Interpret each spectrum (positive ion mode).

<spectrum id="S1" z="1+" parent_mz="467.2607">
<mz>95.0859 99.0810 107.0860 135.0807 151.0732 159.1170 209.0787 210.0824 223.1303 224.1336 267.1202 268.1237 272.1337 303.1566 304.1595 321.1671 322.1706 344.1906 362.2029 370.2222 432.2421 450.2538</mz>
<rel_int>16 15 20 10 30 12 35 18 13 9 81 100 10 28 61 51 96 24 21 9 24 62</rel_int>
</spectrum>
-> Low-mass fragments fit 159.1170 C12H15+, 135.0807 C9H11O+, 107.0860 C8H11+, 99.0810 C6H11O+, 95.0859 C7H11+. tR 9.8 min.

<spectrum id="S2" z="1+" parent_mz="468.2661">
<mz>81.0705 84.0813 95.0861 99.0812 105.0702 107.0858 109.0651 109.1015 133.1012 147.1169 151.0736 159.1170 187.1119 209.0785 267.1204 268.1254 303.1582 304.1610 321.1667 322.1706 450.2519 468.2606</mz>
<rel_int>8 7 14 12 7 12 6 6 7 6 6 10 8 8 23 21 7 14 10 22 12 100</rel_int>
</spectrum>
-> Low-mass fragments fit 159.1170 C12H15+, 147.1169 C11H15+, 133.1012 C10H13+, 109.1015 C8H13+, 109.0651 C7H9O+, 107.0858 C8H11+, 105.0702 C8H9+, 95.0861 C7H11+, 84.0813 C5H10N+. Possible markers: 84.0813 (lysine or pipecolate immonium). tR 9.8 min.

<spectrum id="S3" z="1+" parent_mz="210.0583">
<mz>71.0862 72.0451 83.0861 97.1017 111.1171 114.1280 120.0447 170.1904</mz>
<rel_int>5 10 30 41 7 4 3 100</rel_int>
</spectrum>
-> Composition C10H12NO2S+; not identified further. This scan alone may not settle the call. Some main peaks are unassigned, so the spectrum may be mixed. tR 9.8 min.

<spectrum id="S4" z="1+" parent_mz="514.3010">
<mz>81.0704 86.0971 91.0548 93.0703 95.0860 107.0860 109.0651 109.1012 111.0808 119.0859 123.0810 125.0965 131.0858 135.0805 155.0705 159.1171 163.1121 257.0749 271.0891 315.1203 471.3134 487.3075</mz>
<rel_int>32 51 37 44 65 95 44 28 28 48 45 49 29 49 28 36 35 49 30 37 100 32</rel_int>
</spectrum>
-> Low-mass fragments fit 163.1121 C11H15O+, 159.1171 C12H15+, 155.0705 C8H11O3+, 135.0805 C9H11O+, 131.0858 C10H11+, 125.0965 C8H13O+, 123.0810 C8H11O+, 119.0859 C9H11+, 111.0808 C7H11O+, 109.1012 C8H13+, 109.0651 C7H9O+, 107.0860 C8H11+, 95.0860 C7H11+, 93.0703 C7H9+, 91.0548 C7H7+, 81.0704 C6H9+. Possible markers: 91.0548 (benzyl or tropylium). tR 9.9 min.

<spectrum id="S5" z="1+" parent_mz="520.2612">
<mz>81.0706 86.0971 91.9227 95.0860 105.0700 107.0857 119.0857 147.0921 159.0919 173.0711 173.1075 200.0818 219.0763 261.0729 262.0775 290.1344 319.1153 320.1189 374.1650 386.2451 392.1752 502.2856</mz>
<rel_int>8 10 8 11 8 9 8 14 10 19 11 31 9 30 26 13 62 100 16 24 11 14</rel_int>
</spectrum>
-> Low-mass fragments fit 173.1075 C11H13N2+, 159.0919 C10H11N2+, 147.0921 C9H11N2+, 119.0857 C9H11+, 107.0857 C8H11+, 105.0700 C8H9+, 95.0860 C7H11+. tR 9.9 min.

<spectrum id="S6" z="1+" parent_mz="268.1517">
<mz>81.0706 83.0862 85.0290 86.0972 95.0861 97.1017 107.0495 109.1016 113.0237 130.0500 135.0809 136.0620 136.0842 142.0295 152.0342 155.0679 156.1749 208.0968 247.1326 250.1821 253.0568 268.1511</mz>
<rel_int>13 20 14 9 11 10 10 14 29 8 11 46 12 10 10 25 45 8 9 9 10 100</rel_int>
<assignment>"C6H9+" "C6H11+" "C4H5O2+" "C5H12N+" "C7H11+" "C7H13+" "C7H7O+" "C8H13+" "C5H5O3+" "C5H8NO3+" "C9H11O+" "" "" "" "" "C6H12NaO3+" "C10H22N+" "" "" "" "" "precursor"</assignment>
</spectrum>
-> Likely formula C12H23NO4 ([M+Na]+, ion C12H23NNaO4+). Another ion of the same compound would help confirm this. tR 9.9 min.

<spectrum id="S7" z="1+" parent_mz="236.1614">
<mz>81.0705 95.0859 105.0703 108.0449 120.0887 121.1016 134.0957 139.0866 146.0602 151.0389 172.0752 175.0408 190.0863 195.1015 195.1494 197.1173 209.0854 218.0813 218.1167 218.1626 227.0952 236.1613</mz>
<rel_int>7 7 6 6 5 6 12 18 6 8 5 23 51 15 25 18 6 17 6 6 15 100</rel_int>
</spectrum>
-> Low-mass fragments fit 95.0859 C7H11+. tR 9.9 min.

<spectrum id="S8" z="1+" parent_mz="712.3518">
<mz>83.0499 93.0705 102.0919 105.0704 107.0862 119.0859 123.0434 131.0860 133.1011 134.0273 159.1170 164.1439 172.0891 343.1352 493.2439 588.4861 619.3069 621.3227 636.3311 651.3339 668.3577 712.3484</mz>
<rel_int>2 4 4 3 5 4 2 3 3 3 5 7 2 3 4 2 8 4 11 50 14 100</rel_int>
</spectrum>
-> Low-mass fragments fit 164.1439 C11H18N+, 159.1170 C12H15+, 133.1011 C10H13+, 131.0860 C10H11+, 119.0859 C9H11+, 107.0862 C8H11+, 105.0704 C8H9+, 102.0919 C5H12NO+, 93.0705 C7H9+. tR 9.9 min.

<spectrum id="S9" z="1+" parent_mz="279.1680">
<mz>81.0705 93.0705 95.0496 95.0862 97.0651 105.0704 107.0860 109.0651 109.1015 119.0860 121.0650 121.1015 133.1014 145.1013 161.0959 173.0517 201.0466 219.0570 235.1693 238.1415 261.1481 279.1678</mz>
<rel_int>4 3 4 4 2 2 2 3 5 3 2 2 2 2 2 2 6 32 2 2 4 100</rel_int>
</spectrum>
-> Composition C13H24N2NaO3+; not identified further. Another ion of the same compound would help confirm this. tR 9.9 min.

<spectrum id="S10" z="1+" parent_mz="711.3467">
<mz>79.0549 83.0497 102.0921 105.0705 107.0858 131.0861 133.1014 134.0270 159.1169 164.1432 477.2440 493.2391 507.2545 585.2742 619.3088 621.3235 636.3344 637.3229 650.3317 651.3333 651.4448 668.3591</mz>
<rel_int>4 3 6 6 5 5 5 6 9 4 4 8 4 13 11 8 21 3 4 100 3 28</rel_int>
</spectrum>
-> Low-mass fragments fit 159.1169 C12H15+, 133.1014 C10H13+, 131.0861 C10H11+, 107.0858 C8H11+, 105.0705 C8H9+. tR 10.0 min.

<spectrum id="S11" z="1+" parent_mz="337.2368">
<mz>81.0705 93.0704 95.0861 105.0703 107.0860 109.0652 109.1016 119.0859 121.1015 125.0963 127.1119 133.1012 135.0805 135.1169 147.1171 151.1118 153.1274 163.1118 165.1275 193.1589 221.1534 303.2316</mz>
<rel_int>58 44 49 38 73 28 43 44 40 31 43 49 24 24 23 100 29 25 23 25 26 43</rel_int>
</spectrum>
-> Low-mass fragments fit 165.1275 C11H17O+, 163.1118 C11H15O+, 153.1274 C10H17O+, 151.1118 C10H15O+, 147.1171 C11H15+, 135.1169 C10H15+, 135.0805 C9H11O+, 133.1012 C10H13+, 127.1119 C8H15O+, 125.0963 C8H13O+, 121.1015 C9H13+, 119.0859 C9H11+, 109.1016 C8H13+, 109.0652 C7H9O+, 107.0860 C8H11+, 105.0703 C8H9+, 95.0861 C7H11+, 93.0704 C7H9+, 81.0705 C6H9+. tR 10.0 min.

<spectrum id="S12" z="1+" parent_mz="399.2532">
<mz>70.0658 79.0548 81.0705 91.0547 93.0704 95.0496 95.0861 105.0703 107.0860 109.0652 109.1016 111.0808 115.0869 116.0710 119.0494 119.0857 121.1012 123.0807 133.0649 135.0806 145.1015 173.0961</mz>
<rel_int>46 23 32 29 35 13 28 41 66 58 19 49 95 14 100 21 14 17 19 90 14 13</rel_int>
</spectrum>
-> Low-mass fragments fit 173.0961 C12H13O+, 145.1015 C11H13+, 135.0806 C9H11O+, 123.0807 C8H11O+, 121.1012 C9H13+, 119.0857 C9H11+, 116.0710 C5H10NO2+, 115.0869 C5H11N2O+, 111.0808 C7H11O+, 109.1016 C8H13+, 109.0652 C7H9O+, 107.0860 C8H11+, 105.0703 C8H9+, 95.0861 C7H11+, 95.0496 C6H7O+, 93.0704 C7H9+, 91.0547 C7H7+, 81.0705 C6H9+, 79.0548 C6H7+. Possible markers: 91.0547 (benzyl or tropylium). tR 10.1 min.

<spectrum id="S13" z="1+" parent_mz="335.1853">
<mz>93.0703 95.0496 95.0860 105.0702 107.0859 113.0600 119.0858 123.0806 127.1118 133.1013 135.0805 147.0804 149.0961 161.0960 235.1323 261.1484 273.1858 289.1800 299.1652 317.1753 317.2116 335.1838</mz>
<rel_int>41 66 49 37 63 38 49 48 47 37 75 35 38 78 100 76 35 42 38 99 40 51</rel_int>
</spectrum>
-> Losses from the precursor: H2O to 317.1753, 2 H2O to 299.1652, CH2O2 to 289.1800. Low-mass fragments fit 161.0960 C11H13O+, 149.0961 C10H13O+, 147.0804 C10H11O+, 135.0805 C9H11O+, 133.1013 C10H13+, 127.1118 C8H15O+, 123.0806 C8H11O+, 119.0858 C9H11+, 113.0600 C6H9O2+, 107.0859 C8H11+, 105.0702 C8H9+, 95.0860 C7H11+, 95.0496 C6H7O+, 93.0703 C7H9+. tR 10.1 min.

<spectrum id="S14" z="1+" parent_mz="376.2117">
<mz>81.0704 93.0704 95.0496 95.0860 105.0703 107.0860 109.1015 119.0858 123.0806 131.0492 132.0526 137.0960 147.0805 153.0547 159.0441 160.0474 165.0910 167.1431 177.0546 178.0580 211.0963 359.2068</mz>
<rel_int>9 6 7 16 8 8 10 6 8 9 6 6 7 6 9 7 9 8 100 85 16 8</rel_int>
<assignment>"C6H9+" "C7H9+" "C6H7O+" "C7H11+" "C8H9+" "C8H11+" "C8H13+" "C9H11+" "C8H11O+" "C9H7O+" "" "C9H13O+" "C10H11O+" "C8H9O3+" "C10H7O2+" "" "C10H13O2+" "C11H19O+" "C10H9O3+" "" "C11H15O4+" ""</assignment>
</spectrum>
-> Best ion formula, uncertain: C21H30NO5+. tR 10.1 min.

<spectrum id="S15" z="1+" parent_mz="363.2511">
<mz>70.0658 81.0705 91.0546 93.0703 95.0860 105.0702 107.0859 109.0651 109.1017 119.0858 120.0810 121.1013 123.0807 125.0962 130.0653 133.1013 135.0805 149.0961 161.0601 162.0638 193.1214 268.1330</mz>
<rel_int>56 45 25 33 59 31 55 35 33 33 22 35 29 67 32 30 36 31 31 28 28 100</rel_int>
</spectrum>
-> Low-mass fragments fit 149.0961 C10H13O+, 135.0805 C9H11O+, 133.1013 C10H13+, 130.0653 C9H8N+, 125.0962 C8H13O+, 123.0807 C8H11O+, 121.1013 C9H13+, 120.0810 C8H10N+, 119.0858 C9H11+, 109.1017 C8H13+, 109.0651 C7H9O+, 107.0859 C8H11+, 105.0702 C8H9+, 95.0860 C7H11+, 93.0703 C7H9+, 91.0546 C7H7+, 81.0705 C6H9+. Possible markers: 130.0653 (indole methylene), 120.0810 (phenylalanine immonium), 91.0546 (benzyl or tropylium). tR 10.1 min.

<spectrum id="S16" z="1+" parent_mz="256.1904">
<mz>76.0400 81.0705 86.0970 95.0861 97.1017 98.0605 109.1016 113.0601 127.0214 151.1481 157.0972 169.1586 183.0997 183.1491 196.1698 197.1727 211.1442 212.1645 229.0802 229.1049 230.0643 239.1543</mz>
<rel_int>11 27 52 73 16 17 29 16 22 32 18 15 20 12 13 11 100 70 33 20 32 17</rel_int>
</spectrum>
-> Losses from the precursor: C2H4O2 to 196.1698. Low-mass fragments fit 169.1586 C11H21O+, 151.1481 C11H19+, 113.0601 C6H9O2+, 109.1016 C8H13+, 98.0605 C5H8NO+, 97.1017 C7H13+, 95.0861 C7H11+, 86.0970 C5H12N+, 81.0705 C6H9+. Possible markers: 86.0970 (leucine or isoleucine immonium). tR 10.2 min.

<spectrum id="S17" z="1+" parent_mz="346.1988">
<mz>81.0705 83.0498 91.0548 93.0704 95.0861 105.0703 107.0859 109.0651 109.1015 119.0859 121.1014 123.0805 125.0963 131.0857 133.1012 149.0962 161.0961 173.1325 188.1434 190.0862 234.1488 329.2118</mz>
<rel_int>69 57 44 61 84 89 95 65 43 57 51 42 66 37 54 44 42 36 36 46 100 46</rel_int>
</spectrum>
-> Low-mass fragments fit 173.1325 C13H17+, 161.0961 C11H13O+, 149.0962 C10H13O+, 133.1012 C10H13+, 131.0857 C10H11+, 125.0963 C8H13O+, 123.0805 C8H11O+, 121.1014 C9H13+, 119.0859 C9H11+, 109.1015 C8H13+, 109.0651 C7H9O+, 107.0859 C8H11+, 105.0703 C8H9+, 95.0861 C7H11+, 93.0704 C7H9+, 91.0548 C7H7+, 83.0498 C5H7O+, 81.0705 C6H9+. Possible markers: 91.0548 (benzyl or tropylium). Ranked ion formulas (unconfirmed): C18H29NNaO4+ 0.13. tR 10.2 min.

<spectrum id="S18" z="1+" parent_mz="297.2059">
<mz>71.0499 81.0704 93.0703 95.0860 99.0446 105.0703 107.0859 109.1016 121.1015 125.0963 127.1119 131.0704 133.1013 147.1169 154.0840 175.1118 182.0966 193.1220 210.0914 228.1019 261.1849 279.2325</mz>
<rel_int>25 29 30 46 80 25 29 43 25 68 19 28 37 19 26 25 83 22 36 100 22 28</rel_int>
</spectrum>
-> Losses from the precursor: 2 H2O to 261.1849. Low-mass fragments fit 147.1169 C11H15+, 133.1013 C10H13+, 131.0704 C6H11O3+, 127.1119 C8H15O+, 125.0963 C8H13O+, 121.1015 C9H13+, 109.1016 C8H13+, 107.0859 C8H11+, 105.0703 C8H9+, 99.0446 C5H7O2+, 95.0860 C7H11+, 93.0703 C7H9+, 81.0704 C6H9+. tR 10.2 min.

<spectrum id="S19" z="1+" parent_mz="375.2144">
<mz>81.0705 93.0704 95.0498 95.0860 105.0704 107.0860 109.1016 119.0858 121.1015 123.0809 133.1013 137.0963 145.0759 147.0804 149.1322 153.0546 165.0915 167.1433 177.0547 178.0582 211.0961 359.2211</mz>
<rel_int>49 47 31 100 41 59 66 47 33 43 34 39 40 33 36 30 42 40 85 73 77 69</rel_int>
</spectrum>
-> Low-mass fragments fit 167.1433 C11H19O+, 165.0915 C10H13O2+, 153.0546 C8H9O3+, 147.0804 C10H11O+, 145.0759 C9H9N2+, 137.0963 C9H13O+, 133.1013 C10H13+, 123.0809 C8H11O+, 121.1015 C9H13+, 119.0858 C9H11+, 109.1016 C8H13+, 107.0860 C8H11+, 105.0704 C8H9+, 95.0860 C7H11+, 93.0704 C7H9+. tR 10.2 min.

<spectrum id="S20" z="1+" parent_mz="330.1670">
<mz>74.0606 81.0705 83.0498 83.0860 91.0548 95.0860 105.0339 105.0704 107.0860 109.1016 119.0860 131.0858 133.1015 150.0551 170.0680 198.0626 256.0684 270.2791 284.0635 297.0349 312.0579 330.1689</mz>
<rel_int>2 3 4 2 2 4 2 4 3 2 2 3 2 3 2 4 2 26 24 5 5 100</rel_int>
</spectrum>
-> Composition C17H25NNaO4+; not identified further. Another ion of the same compound would help confirm this. tR 10.3 min.

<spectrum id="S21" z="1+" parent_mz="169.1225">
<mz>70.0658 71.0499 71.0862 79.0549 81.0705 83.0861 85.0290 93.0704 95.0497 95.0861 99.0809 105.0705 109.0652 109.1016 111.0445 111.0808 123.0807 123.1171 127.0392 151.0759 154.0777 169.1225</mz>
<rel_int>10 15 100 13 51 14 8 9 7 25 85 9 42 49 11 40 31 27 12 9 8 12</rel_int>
<assignment>"" "C4H7O+ (C6H10O lost)" "C5H11+ (C5H6O2 lost)" "C6H7+ (C4H10O2 lost)" "C6H9+ (C4H8O2 lost)" "C6H11+ (C4H6O2 lost)" "C4H5O2+ (C6H12 lost)" "C7H9+ (C3H8O2 lost)" "C6H7O+ (C4H10O lost)" "C7H11+ (C3H6O2 lost)" "C6H11O+ (C4H6O lost)" "C8H9+ (C2H8O2 lost)" "C7H9O+ (C3H8O lost)" "C8H13+ (C2H4O2 lost)" "C6H7O2+ (C4H10 lost)" "C7H11O+ (C3H6O lost)" "C8H11O+ (C2H6O lost)" "C9H15+ (CH2O2 lost)" "" "" "" "precursor"</assignment>
</spectrum>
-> Likely formula C10H16O2 ([M+H]+, ion C10H17O2+). tR 10.3 min.

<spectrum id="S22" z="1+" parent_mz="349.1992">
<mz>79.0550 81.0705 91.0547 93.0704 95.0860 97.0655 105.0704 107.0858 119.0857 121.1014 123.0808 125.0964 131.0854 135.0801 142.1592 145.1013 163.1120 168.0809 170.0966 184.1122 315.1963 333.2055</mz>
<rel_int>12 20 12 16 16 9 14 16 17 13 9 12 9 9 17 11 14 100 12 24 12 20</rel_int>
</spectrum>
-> Low-mass fragments fit 170.0966 C12H12N+, 163.1120 C11H15O+, 145.1013 C11H13+, 142.1592 C9H20N+, 131.0854 C10H11+, 125.0964 C8H13O+, 123.0808 C8H11O+, 121.1014 C9H13+, 119.0857 C9H11+, 107.0858 C8H11+, 105.0704 C8H9+, 95.0860 C7H11+, 93.0704 C7H9+, 91.0547 C7H7+. tR 10.3 min.

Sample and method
Organism: Streptomyces scabiei
Acquired on: Q Exactive
Study design: Streptomyces scabiei 87.22 was grown on three media (modified MYM, YMS and OBA) and extracted with ethyl acetate. Medium-only controls were run alongside cultures to separate strain metabolites from medium background.
Strain: 87.22
Genotype: wild type
Extract: ethyl acetate
Medium: modified YMS agar
Data set: Streptomyces scabiei 87.22 MYMm/YMSm/OBA positive and negative ionization mode
Keywords: plant pathogen Streptomyces scabiei
